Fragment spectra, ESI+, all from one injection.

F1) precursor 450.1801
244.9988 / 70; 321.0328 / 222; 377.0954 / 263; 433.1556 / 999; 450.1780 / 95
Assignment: Precursor loses NH3 to 433.1556. Formula candidates: C23H29N3NaO3S+ (83% of fragment height). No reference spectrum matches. Elutes at 131 s.

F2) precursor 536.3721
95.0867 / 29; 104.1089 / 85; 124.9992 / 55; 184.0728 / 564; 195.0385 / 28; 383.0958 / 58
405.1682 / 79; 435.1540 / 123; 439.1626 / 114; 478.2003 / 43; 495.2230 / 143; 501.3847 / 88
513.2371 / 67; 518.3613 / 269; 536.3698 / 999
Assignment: Probably LPC 19:1, C27H54NO7P, as [M+H]+. Elutes at 132 s.
Peaks: m/z 536.3698 precursor; m/z 518.3613 C27H53NO6P+ (H2O lost); m/z 184.0728 C5H15NO4P+; m/z 124.9992 C2H6O4P+

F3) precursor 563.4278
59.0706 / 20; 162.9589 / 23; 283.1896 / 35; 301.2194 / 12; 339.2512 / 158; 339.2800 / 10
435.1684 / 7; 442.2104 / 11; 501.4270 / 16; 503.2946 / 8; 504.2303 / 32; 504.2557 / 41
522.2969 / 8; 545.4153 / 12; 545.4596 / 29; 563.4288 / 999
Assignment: Formula: undetermined. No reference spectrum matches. Elutes at 137 s.

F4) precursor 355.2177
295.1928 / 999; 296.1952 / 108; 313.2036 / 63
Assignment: Formula candidates: C22H28FN2O+ (66% of fragment height). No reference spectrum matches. Elutes at 138 s.

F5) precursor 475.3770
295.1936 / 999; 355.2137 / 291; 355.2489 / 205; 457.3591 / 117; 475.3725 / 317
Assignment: Tentative composition C30H51O4+. Another ion of the same compound would help confirm this. Some main peaks are unassigned, so the spectrum may be mixed. Elutes at 139 s.

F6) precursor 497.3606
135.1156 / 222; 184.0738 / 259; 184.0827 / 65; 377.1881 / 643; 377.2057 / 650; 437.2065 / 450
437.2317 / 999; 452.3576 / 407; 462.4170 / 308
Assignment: Tentative composition C30H50NaO4+. Another ion of the same compound would help confirm this. Elutes at 139 s.

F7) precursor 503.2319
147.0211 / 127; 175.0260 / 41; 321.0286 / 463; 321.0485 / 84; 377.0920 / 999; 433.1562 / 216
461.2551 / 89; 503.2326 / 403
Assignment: Formula candidates: C24H41O7P2+ (77% of fragment height). Top candidate: [M+H]+ of C24H40O7P2. Assuming C24H41O7P2+: fragment formulas: 433.1562 C19H31O7P2+, 377.0920 C15H23O7P2+, 321.0286 C11H15O7P2+, 147.0211 C5H8O3P+. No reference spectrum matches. Elutes at 153 s.

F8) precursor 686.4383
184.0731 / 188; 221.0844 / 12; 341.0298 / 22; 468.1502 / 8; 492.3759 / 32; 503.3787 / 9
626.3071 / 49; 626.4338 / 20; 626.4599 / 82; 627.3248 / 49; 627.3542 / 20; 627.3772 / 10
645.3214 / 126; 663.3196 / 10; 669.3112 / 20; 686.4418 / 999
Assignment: Tentative composition C36H65NO9P+. Elutes at 154 s.

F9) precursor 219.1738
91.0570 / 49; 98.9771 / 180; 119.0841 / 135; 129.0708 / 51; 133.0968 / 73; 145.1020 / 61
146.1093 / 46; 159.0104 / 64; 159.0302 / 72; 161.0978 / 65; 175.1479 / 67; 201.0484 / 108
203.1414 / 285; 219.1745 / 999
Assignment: Tentative composition C15H23O+. A better scan would help confirm this. Elutes at 155 s.

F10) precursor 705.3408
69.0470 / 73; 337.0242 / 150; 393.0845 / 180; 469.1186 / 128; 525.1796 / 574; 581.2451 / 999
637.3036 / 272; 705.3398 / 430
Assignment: Formula candidates: C36H53N2O10S+ (88% of fragment height). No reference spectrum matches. Elutes at 159 s.

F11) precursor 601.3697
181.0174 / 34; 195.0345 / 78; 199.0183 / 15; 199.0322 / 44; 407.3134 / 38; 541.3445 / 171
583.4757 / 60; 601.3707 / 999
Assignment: Ion formula C33H54NaO8+; adduct and structure open. Another ion of the same compound would help confirm this. Elutes at 172 s.

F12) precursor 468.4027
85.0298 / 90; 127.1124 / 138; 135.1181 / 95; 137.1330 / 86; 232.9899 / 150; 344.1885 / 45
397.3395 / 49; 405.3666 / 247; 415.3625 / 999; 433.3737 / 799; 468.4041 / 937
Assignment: By mass alone: 137.1330 C10H17+, 127.1124 C8H15O+. Formula: undetermined. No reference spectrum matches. Elutes at 176 s.

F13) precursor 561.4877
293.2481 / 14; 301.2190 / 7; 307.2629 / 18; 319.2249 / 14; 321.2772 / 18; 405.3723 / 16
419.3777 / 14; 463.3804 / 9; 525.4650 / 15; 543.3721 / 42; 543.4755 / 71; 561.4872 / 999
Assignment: Tentative composition C36H65O4+. Elutes at 177 s.
Peaks: m/z 561.4872 precursor; m/z 543.4755 C36H63O3+ (H2O lost); m/z 525.4650 C36H61O2+ (2 H2O lost); m/z 463.3804 C29H51O4+ (C7H14 lost); m/z 405.3723 C27H49O2+; m/z 307.2629 C20H35O2+; m/z 293.2481 C19H33O2+

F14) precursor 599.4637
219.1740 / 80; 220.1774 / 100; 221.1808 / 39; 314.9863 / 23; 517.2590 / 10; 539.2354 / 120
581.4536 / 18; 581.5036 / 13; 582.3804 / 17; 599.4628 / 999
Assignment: Tentative composition C36H64NaO5+. Another ion of the same compound would help confirm this. Elutes at 190 s.

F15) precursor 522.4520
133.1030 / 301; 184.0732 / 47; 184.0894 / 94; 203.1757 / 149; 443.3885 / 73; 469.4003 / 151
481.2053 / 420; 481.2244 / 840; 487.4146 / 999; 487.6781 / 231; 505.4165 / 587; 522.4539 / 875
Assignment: Tentative composition C32H60NO4+. Elutes at 191 s.

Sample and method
Organism listed for the study: Homo sapiens/Rattus norvegicus
Method: QTOF positive mode
Study: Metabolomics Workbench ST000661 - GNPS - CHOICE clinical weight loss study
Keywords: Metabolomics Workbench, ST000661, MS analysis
